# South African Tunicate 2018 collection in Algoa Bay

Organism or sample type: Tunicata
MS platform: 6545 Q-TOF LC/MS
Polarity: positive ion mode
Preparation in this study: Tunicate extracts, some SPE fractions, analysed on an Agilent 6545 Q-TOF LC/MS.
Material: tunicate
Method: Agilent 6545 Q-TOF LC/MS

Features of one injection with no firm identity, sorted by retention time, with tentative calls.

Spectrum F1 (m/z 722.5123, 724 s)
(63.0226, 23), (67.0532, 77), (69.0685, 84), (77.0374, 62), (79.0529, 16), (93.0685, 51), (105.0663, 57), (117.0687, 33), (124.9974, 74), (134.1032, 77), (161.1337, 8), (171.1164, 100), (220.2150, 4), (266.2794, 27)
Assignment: The ion is C41H73NO7P+. A better scan would help confirm this.

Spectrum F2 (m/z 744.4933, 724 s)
(93.0676, 7), (105.0677, 5), (120.9665, 7), (145.9974, 27) C2H6NNaO3P+, (147.1174, 10) C11H15+, (164.0081, 40) C2H8NNaO4P+, (168.0750, 4), (184.0753, 4), (461.2025, 8), (603.4877, 2), (605.4751, 7), (622.4893, 7) C39H67NaO4+•, (701.4492, 36) C39H67NaO7P+, (702.2636, 2), (702.4618, 5) C39H68NaO7P+•, (703.4523, 8), (744.4929, 100) precursor
Assignment: Likely formula C41H72NO7P ([M+Na]+, ion C41H72NNaO7P+). Likely class: Glycerophospholipids.

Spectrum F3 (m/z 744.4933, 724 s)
(55.0538, 12) C4H7+, (59.0506, 6), (67.0546, 6) C5H7+, (69.0330, 13) C4H5O+, (81.0699, 23) C6H9+, (82.0722, 14), (83.0852, 16) C6H11+, (95.0862, 11) C7H11+, (97.1009, 12) C7H13+, (120.9653, 100), (123.1155, 11), (127.0730, 17) C5H12NaO2+, (135.0797, 10) C9H11O+, (137.0939, 11) C7H14NaO+, (146.9775, 5), (161.0942, 9) C9H14NaO+, (161.1331, 9) C12H17+, (164.0061, 31), (184.0735, 10), (276.1845, 9), (279.2660, 19) C17H36NaO+, (280.2662, 6), (418.2385, 7), (461.2044, 22) C23H35NaO6P+, (603.4752, 11), (604.4755, 7), (702.4666, 7), (703.4695, 5)
Assignment: Ion formula probably C41H72NNaO7P+.

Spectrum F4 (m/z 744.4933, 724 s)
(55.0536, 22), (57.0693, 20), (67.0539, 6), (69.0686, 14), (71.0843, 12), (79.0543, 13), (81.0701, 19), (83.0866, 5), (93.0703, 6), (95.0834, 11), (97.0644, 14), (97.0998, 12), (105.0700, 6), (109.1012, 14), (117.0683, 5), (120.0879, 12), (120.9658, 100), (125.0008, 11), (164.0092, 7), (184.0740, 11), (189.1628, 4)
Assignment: Ion formula probably C41H72NNaO7P+. A better scan would help confirm this.

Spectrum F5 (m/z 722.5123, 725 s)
(57.0341, 20) C3H5O+, (69.0700, 100) C5H9+, (75.0429, 23), (79.0541, 51) C6H7+, (81.0682, 34), (85.1028, 28), (91.0541, 29) C7H7+, (95.0878, 25), (98.0665, 42), (104.1091, 40), (107.0834, 33), (109.0659, 25), (121.1009, 36) C9H13+, (130.0740, 49), (133.1013, 36) C10H13+, (135.1168, 31) C10H15+, (145.1002, 42) C11H13+, (149.0956, 39) C10H13O+, (149.1301, 15), (158.1088, 20), (168.0756, 26), (169.0987, 25) C6H18O3P+, (223.1338, 47) C13H19O3+, (225.1671, 18), (266.2813, 77), (359.2551, 25), (364.2577, 31), (439.2766, 17)
Assignment: Tentatively the lipid PE O-36:5;O (C41H74NO8P, [M+H-H2O]+).

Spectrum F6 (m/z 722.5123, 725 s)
(55.0184, 17) C3H3O+, (55.0545, 8) C4H7+, (56.0495, 36) C3H6N+, (67.0538, 45) C5H7+, (68.0574, 9), (79.0537, 4) C6H7+, (81.0700, 37) C6H9+, (83.0509, 18), (86.0961, 8) C5H12N+, (91.0529, 50), (93.0690, 100) C7H9+, (105.0707, 40) C8H9+, (118.0723, 16), (122.0681, 13), (133.1004, 22) C10H13+, (143.0826, 36), (147.1165, 6) C11H15+, (266.2799, 7), (279.2671, 48) C19H35O+, (652.9814, 8)
Assignment: Ion formula probably C41H73NO7P+.

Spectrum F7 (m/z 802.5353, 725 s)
(57.0697, 5) C4H9+, (67.0531, 5), (69.0700, 7) C5H9+, (72.0805, 11) C4H10N+, (81.0698, 12) C6H9+, (86.0959, 39) C5H12N+, (91.0518, 6), (95.0838, 6), (104.1061, 8) C5H14NO+, (124.9995, 15), (146.9813, 21) C2H5NaO4P+, (184.0728, 100), (398.2697, 4) C25H36NO3+
Assignment: Ion formula probably C44H78NNaO8P+. Likely class: Glycerophospholipids.

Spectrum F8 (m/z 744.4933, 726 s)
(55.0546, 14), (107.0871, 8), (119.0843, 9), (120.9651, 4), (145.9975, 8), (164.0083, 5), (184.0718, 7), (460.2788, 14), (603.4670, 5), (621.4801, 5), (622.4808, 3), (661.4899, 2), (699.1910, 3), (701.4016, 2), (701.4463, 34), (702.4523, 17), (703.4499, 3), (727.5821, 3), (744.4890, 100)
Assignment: Ion formula probably C41H72NNaO7P+.

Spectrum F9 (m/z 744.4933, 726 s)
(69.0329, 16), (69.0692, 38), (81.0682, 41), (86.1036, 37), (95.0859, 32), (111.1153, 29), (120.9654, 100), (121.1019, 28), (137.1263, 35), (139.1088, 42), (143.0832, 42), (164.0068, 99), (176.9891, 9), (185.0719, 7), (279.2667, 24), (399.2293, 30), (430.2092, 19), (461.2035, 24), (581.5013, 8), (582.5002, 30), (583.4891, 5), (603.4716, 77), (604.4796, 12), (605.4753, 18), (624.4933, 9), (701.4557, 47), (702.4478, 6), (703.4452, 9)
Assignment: Ion formula probably C41H72NNaO7P+.

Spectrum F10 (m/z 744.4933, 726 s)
(57.0705, 8) C4H9+, (58.0733, 23), (67.0539, 100) C5H7+, (69.0332, 10) C4H5O+, (69.0700, 37) C5H9+, (71.0859, 15) C5H11+, (79.0530, 15), (81.0693, 25) C6H9+, (91.0543, 39) C7H7+, (93.0695, 6) C7H9+, (95.0837, 23), (97.0647, 15) C6H9O+, (105.0706, 9) C8H9+, (120.9658, 50), (123.1158, 19) C9H15+, (129.0710, 7), (133.0963, 9), (176.9921, 7) C3H7NaO5P+
Assignment: Likely formula C41H72NO7P ([M+Na]+, ion C41H72NNaO7P+). Likely class: Glycerophospholipids. A better scan would help confirm this.

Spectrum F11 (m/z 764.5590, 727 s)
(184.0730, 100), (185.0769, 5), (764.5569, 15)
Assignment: Likely formula C44H78NO7P ([M+H]+, ion C44H79NO7P+).

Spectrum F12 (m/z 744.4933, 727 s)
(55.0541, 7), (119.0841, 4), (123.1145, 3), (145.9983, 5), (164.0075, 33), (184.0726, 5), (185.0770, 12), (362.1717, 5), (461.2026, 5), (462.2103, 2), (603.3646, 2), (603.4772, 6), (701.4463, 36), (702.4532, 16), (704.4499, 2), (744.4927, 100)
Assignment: Ion formula probably C41H72NNaO7P+.

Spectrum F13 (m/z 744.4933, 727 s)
(56.0209, 34), (67.0531, 47), (71.0485, 34) C4H7O+, (82.0721, 11), (95.0840, 47), (107.0840, 17), (119.0841, 7), (120.9659, 100), (122.1035, 24), (135.1157, 22), (137.1309, 25), (143.0856, 7) C11H11+, (145.1013, 23) C11H13+, (145.9981, 14) C2H6NNaO3P+, (164.0071, 56) C6H5NaO4+•, (176.9925, 56) C3H7NaO5P+, (184.1175, 25), (185.0757, 27), (186.0804, 8), (205.1907, 9), (279.2679, 10) C19H35O+, (280.2689, 38), (285.2269, 7), (462.2029, 53) C22H34NNaO6P+, (603.4744, 14), (604.4767, 35), (605.0125, 10), (702.4571, 14) C39H68NaO7P+•
Assignment: Ion formula probably C41H72NNaO7P+.

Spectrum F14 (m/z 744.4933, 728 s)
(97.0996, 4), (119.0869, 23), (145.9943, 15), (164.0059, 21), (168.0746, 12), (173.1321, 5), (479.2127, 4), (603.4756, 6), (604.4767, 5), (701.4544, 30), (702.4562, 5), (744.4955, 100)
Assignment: Tentatively the lipid PE O-36:6 (C41H72NO7P, [M+Na]+).

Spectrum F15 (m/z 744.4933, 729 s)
(81.0703, 8) C6H9+, (83.0850, 17) C6H11+, (97.0622, 11) C4H10NaO+, (103.0540, 8) C8H7+, (104.1044, 3), (120.9619, 11), (145.9975, 3) C2H6NNaO3P+, (164.0062, 30), (386.2430, 6), (461.2070, 7) C23H35NaO6P+, (506.5249, 8), (581.4902, 3), (603.4744, 22), (603.9293, 5), (604.4815, 4), (605.4836, 2), (701.4210, 5), (701.4525, 30) C39H67NaO7P+, (701.9966, 1), (702.4488, 14) C38H66NNaO7P+, (744.4936, 100) precursor
Assignment: Likely formula C41H72NO7P ([M+Na]+, ion C41H72NNaO7P+). Likely class: Glycerophospholipids.

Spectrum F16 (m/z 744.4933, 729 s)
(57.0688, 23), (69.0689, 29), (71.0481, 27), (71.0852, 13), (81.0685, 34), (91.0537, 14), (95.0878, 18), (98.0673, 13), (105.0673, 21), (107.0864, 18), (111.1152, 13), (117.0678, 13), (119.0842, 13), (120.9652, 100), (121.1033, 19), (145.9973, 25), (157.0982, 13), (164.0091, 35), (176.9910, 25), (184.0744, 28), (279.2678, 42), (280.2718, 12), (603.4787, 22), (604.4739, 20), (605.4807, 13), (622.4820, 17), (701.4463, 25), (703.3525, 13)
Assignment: The ion is C41H72NNaO7P+.

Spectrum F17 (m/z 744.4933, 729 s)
(57.0696, 9) C4H9+, (67.0538, 42) C5H7+, (69.0331, 13) C4H5O+, (69.0708, 29) C5H9+, (71.0504, 6), (79.0545, 50) C6H7+, (81.0703, 17) C6H9+, (83.0477, 12), (91.0540, 26) C7H7+, (93.0695, 5) C7H9+, (95.0859, 20) C7H11+, (97.0627, 21) C4H10NaO+, (107.0859, 13) C8H11+, (108.0896, 33), (120.9652, 100), (121.1015, 6) C9H13+, (122.9691, 25), (131.0829, 11), (145.9970, 7) C2H6NNaO3P+, (156.0878, 5), (176.9915, 13) C3H7NaO5P+, (184.0758, 5), (185.0767, 6), (262.2649, 6)
Assignment: Ion formula probably C41H72NNaO7P+. Likely class: Glycerophospholipids. A better scan would help confirm this.

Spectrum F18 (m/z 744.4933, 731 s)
(79.0534, 5) C6H7+, (95.0834, 7), (119.0874, 4), (120.9654, 6), (164.0094, 19), (219.2102, 6) C16H27+, (225.1250, 4), (357.0143, 6), (417.2357, 4) C19H39NaO6P+, (581.4930, 2), (603.4724, 4), (604.4708, 2), (621.4789, 6), (701.4480, 24) C39H67NaO7P+, (701.8526, 1), (702.4482, 5) C38H66NNaO7P+, (703.4523, 6), (744.4906, 100) precursor
Assignment: Likely formula C41H72NO7P ([M+Na]+, ion C41H72NNaO7P+). Likely class: Glycerophospholipids.

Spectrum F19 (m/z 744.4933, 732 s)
(55.0543, 10) C4H7+, (57.0709, 7), (69.0327, 10) C4H5O+, (71.0862, 11) C5H11+, (79.0529, 8), (79.0628, 9), (81.0683, 25), (91.0540, 20) C7H7+, (97.0999, 10), (107.0854, 25) C8H11+, (111.1169, 28) C8H15+, (117.0685, 13), (119.0857, 18) C9H11+, (120.9659, 97), (131.0841, 12), (135.1178, 24), (139.1113, 9) C9H15O+, (145.9999, 27) C4H5NO3P+, (164.0078, 100) C2H8NNaO4P+, (176.9911, 19), (279.2695, 8) C19H35O+, (461.2049, 16) C23H35NaO6P+, (583.5057, 8), (603.4726, 19), (605.4753, 25), (621.4854, 7), (701.4526, 15) C39H67NaO7P+, (702.4516, 25)
Assignment: Likely the lipid PE O-36:6 (C41H72NO7P, [M+Na]+).
